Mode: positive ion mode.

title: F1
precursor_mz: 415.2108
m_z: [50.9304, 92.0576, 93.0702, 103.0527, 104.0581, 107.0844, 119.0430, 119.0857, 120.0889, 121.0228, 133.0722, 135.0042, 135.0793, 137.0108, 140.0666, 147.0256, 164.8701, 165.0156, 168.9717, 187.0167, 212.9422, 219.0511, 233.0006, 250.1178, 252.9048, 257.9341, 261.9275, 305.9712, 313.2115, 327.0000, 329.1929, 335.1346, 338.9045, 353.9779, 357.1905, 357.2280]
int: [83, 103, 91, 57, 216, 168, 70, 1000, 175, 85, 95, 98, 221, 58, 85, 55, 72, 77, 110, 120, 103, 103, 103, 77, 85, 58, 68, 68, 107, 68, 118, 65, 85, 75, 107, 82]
ann: [null, null, "C7H9+", null, null, "C8H11+", null, "C9H11+", null, null, null, null, "C9H11O+", null, null, null, null, null, null, null, null, null, null, null, null, null, null, null, null, null, null, null, null, null, null, null]
Interpretation: Ion formula probably C24H31O6+. A better scan would help confirm this. RT 6.0 min.

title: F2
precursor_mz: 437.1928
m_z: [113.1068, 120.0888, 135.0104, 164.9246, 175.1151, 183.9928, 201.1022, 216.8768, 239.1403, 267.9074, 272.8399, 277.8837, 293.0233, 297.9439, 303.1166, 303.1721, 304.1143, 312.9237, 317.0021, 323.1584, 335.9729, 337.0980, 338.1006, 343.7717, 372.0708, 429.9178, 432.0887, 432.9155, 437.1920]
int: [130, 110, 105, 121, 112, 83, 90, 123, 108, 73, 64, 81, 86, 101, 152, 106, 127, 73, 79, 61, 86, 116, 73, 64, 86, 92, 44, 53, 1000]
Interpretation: Ion formula probably C24H30NaO6+. A better scan would help confirm this. RT 5.9 min.

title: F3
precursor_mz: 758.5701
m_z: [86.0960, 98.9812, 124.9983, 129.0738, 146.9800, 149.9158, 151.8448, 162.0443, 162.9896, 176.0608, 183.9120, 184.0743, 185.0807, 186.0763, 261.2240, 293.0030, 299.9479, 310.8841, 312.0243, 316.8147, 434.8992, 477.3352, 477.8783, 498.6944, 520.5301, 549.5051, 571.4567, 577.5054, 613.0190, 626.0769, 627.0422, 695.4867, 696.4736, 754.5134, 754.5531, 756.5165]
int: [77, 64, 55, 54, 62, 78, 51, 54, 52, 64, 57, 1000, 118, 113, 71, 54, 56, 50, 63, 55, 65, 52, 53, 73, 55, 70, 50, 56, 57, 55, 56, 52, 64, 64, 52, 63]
ann: ["C5H12N+", null, null, null, null, null, null, null, null, null, null, null, null, null, null, null, null, null, null, null, null, "C25H50O6P+", null, null, null, "C39H65O+", null, null, null, null, null, null, null, null, null, null]
Interpretation: C42H81NO8P+; most likely C42H80NO8P as [M+H]+. No structure assigned. Likely class: Glycerophospholipids. RT 6.7 min.

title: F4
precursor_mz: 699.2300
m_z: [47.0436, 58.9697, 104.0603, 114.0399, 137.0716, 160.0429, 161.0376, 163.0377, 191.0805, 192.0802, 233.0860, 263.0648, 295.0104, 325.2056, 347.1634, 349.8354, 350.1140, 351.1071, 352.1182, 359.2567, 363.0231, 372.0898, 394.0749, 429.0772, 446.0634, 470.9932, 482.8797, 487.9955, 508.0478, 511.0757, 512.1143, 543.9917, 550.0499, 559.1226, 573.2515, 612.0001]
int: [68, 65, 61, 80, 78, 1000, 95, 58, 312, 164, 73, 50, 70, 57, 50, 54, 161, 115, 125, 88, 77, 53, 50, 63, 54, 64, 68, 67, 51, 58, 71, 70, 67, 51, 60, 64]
ann: [null, null, null, null, "C7H9N2O+", "C6H10NO2S+", null, null, "C10H11N2O2+", null, "C11H13N4S+", null, null, null, null, null, null, null, null, null, null, null, null, null, null, "C20H11N2O8S2+", null, "C18H10N5O8S2+", null, "C23H19N4O6S2+", null, null, null, null, null, null]
Interpretation: Ion formula probably C32H39N6O8S2+. This ion alone may not settle the call. RT 3.6 min.

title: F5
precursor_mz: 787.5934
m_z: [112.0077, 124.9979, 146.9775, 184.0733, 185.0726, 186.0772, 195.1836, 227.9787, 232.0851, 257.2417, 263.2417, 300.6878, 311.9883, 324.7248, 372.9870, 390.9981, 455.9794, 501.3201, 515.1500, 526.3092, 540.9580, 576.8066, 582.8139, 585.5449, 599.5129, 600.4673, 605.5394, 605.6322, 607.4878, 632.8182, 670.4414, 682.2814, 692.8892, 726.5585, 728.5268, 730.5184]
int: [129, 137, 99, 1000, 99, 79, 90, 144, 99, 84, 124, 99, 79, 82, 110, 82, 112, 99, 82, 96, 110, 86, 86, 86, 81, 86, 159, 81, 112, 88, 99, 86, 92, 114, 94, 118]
ann: [null, "C4HN2O3+", null, null, null, "C8H12NO4+", null, null, null, null, null, null, null, null, null, null, null, null, null, null, null, null, null, null, "C36H72O4P+", null, null, "C40H81N2O+", null, null, null, null, null, "C42H79O7P+•", "C40H75NO8P+ loss of C3H9N", null]
Interpretation: Ion formula probably C43H84N2O8P+. RT 7.4 min.

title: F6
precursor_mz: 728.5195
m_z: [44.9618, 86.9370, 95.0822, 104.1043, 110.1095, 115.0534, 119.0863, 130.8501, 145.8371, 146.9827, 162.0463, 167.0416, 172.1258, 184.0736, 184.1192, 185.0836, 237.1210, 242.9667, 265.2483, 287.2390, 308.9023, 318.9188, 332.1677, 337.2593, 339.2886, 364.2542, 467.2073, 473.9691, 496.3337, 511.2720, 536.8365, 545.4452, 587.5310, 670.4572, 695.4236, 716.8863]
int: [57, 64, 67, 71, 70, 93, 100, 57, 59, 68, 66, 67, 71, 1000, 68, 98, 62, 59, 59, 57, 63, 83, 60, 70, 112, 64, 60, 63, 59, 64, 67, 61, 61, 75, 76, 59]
ann: [null, null, null, null, null, "C9H7+", "C9H11+", null, null, null, null, null, null, null, null, null, null, null, null, null, null, null, null, null, "C21H39O3+", null, null, null, null, null, null, null, null, null, null, null]
Interpretation: Likely the lipid PC 32:3 (C40H74NO8P, [M+H]+). RT 6.6 min.

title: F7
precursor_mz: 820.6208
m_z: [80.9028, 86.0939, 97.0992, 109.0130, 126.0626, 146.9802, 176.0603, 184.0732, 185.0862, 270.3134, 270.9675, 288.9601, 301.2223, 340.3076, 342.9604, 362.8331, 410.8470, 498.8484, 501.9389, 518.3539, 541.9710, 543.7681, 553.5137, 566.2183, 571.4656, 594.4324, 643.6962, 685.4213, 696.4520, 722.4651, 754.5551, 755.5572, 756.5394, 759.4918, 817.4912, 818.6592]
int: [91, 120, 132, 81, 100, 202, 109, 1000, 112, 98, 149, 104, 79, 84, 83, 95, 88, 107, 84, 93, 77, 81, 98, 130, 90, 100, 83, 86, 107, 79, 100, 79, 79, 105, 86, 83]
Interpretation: Likely the lipid PC O-40:6 (C48H86NO7P, [M+H]+). RT 7.7 min.

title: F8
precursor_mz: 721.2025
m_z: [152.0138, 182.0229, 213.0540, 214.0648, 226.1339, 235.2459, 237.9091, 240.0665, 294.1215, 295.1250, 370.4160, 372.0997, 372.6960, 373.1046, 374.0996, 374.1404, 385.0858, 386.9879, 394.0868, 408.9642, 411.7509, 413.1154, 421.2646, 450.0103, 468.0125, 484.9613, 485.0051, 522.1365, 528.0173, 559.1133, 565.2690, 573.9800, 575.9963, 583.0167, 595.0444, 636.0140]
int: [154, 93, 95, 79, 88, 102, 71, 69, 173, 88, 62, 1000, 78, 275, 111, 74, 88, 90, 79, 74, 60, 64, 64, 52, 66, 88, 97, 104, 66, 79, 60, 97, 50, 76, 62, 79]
ann: [null, null, null, null, null, null, "C2HNNaO7S2+", null, null, null, null, null, null, null, null, null, null, null, null, null, null, null, null, null, null, null, null, null, null, null, null, null, null, null, null, null]
Interpretation: Ion formula probably C32H38N6NaO8S2+. A better scan would help confirm this. RT 3.6 min.

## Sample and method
Mass spectrometer: maXis
Run type: blank
Method: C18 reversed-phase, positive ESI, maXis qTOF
Title: Cross Sectional CF Sputum Samples
Keywords: cystic fibrosis, sputum
Repository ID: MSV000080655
